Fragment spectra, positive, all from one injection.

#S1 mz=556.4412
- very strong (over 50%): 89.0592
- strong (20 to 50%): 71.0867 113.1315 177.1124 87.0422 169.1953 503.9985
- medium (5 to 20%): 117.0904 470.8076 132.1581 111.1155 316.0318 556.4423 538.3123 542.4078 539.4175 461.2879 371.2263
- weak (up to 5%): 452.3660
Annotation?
[M+NH4]+ of C28H58O9; probably Octaethylene glycol monododecyl ether, CCCCCCCCCCCCOCCOCCOCCOCCOCCOCCOCCOCCO or a near isomer. Likely class: Organooxygen compounds. Retention 113 s.
Structure candidates for C28H58O9 [M+NH4]+, most likely first: Octaethylene glycol monododecyl ether, CCCCCCCCCCCCOCCOCCOCCOCCOCCOCCOCCOCCO, p=74%; none of these, p=26%
Annotated peaks: m/z 89.0592 C4H9O2+; m/z 113.1315 C8H17+; m/z 117.0904 C6H13O2+; m/z 169.1953 C12H25+; m/z 177.1124 C8H17O4+; m/z 371.2263 C16H35O9+; m/z 539.4175 C28H59O9+; m/z 556.4423 C28H62NO9+ (precursor)

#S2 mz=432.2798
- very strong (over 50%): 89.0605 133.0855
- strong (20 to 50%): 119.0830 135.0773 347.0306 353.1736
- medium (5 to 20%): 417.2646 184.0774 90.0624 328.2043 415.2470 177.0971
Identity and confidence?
Ion formula probably C18H42NO10+. A better scan would help confirm this. Retention 112 s.
Annotated peaks: m/z 89.0605 C4H9O2+; m/z 133.0855 C6H13O3+

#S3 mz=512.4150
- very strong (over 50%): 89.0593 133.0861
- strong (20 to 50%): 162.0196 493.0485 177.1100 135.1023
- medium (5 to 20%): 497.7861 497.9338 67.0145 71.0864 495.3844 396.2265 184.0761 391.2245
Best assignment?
Likely formula C26H54O8 ([M+NH4]+, ion C26H58NO8+). Retention 114 s.
Structure candidates for C26H54O8 [M+NH4]+, most likely first: Dodecylheptaglycol, CCCCCCCCCCCCOCCOCCOCCOCCOCCOCCOCCO, p=38%; none of these, p=62%
Annotated peaks: m/z 71.0864 C5H11+; m/z 89.0593 C4H9O2+; m/z 133.0861 C6H13O3+; m/z 135.1023 C6H15O3+

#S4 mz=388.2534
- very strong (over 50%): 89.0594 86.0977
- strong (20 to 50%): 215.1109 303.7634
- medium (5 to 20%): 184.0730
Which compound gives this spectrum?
Ion formula C16H38NO9+; adduct and structure open. A better scan would help confirm this. Retention 111 s.

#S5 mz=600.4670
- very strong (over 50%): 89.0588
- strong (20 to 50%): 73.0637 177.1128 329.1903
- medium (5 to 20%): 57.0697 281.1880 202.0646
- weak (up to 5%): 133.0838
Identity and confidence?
[M+NH4]+ of C30H62O10; a weak lead is Polidocanol, CCCCCCCCCCCCOCCOCCOCCOCCOCCOCCOCCOCCOCCO or something close to it. Retention 110 s.
Structure candidates for C30H62O10 [M+NH4]+, most likely first: Polidocanol, CCCCCCCCCCCCOCCOCCOCCOCCOCCOCCOCCOCCOCCO, p=64%; none of these, p=36%
Annotated peaks: m/z 57.0697 C4H9+; m/z 89.0588 C4H9O2+; m/z 177.1128 C8H17O4+

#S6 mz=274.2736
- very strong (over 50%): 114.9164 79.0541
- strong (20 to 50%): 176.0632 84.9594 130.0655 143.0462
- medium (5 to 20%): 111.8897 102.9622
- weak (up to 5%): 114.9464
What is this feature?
Ion formula probably C16H36NO2+. Some main peaks are unassigned, so the spectrum may be mixed. Retention 111 s.

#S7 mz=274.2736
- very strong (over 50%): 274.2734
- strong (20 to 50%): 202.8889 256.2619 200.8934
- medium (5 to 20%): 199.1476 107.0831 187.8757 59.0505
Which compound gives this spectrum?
Ion formula probably C16H36NO2+. Retention 113 s.

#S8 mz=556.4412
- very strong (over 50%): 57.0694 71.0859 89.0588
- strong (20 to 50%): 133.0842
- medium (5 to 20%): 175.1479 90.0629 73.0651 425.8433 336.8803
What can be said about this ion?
[M+NH4]+ of C28H58O9; probably Octaethylene glycol monododecyl ether, CCCCCCCCCCCCOCCOCCOCCOCCOCCOCCOCCOCCO or a near isomer. Retention 113 s.
Structure candidates for C28H58O9 [M+NH4]+, most likely first: Octaethylene glycol monododecyl ether, CCCCCCCCCCCCOCCOCCOCCOCCOCCOCCOCCOCCO, p=71%; none of these, p=29%
Annotated peaks: m/z 57.0694 C4H9+; m/z 71.0859 C5H11+; m/z 73.0651 C4H9O+; m/z 89.0588 C4H9O2+; m/z 175.1479 C13H19+

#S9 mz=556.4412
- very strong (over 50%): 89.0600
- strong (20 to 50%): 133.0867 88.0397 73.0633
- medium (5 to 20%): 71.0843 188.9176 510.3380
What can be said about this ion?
Ion formula probably C28H62NO9+. Retention 114 s.
Annotated peaks: m/z 89.0600 C4H9O2+; m/z 133.0867 C6H13O3+

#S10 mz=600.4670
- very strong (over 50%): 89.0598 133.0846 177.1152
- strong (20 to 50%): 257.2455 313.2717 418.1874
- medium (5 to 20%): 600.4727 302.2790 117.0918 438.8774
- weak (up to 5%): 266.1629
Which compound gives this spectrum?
Ion formula C30H66NO10+; adduct and structure open. A better scan would help confirm this. Retention 110 s.

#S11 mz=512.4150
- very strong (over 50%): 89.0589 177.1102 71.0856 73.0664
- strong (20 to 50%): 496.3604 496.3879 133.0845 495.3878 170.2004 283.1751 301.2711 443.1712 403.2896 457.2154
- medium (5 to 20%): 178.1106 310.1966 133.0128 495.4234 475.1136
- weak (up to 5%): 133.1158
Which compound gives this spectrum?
Ion formula probably C26H58NO8+. Retention 112 s.

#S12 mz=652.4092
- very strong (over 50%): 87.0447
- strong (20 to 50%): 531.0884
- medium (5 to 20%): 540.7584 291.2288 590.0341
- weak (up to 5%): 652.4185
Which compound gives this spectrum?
[M+NH4]+ of C28H58O15, probably HO-PEG14-OH, OCCOCCOCCOCCOCCOCCOCCOCCOCCOCCOCCOCCOCCOCCO. A better scan would help confirm this. Retention 112 s.
Structure candidates for C28H58O15 [M+NH4]+, most likely first: HO-PEG14-OH, OCCOCCOCCOCCOCCOCCOCCOCCOCCOCCOCCOCCOCCOCCO, p=77%; none of these, p=23%
Annotated peaks: m/z 87.0447 C4H7O2+; m/z 652.4185 C28H62NO15+ (precursor)

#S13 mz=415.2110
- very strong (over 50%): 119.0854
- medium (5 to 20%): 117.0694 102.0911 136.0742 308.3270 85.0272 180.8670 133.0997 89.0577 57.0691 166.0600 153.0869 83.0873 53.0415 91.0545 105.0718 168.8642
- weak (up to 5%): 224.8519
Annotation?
Ion formula C24H31O6+; adduct and structure open. Retention 110 s.

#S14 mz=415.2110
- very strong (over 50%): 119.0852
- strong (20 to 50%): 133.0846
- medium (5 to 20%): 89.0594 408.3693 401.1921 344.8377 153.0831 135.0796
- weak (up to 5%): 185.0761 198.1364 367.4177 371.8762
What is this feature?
Ion formula probably C24H31O6+. Retention 110 s.
Structure candidates, most likely first: Schizandrin, COc1cc2c(c(OC)c1OC)-c1c(cc(OC)c(OC)c1OC)CC(C)(O)C(C)C2 as [M+H-H2O]+, p=30%; CCc1ccc(C2OC3COC(c4ccc(CC)cc4)OC3C(C(O)CO)O2)cc1 as [M+H]+, p=18%; Dimethyldibenzylidene sorbitol, Cc1ccc(C2OC3COC(c4ccc(C)c(C)c4)OC3C(C(O)CO)O2)cc1C as [M+H]+, p=12%; none of these, p=40%
Annotated peaks: m/z 119.0852 C9H11+; m/z 135.0796 C9H11O+

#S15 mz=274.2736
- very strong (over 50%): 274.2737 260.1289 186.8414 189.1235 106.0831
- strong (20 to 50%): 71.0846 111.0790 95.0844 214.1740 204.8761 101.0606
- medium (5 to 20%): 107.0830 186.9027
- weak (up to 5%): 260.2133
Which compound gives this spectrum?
Ion formula probably C16H36NO2+. Some main peaks are unassigned, so the spectrum may be mixed. Retention 111 s.

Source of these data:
Organism or sample type: Tunicata
Mass spectrometer: 6545 Q-TOF LC/MS
Preparation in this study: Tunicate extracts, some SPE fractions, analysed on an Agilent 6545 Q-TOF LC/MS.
Method: Agilent 6545 Q-TOF LC/MS
Material: tunicate
Title: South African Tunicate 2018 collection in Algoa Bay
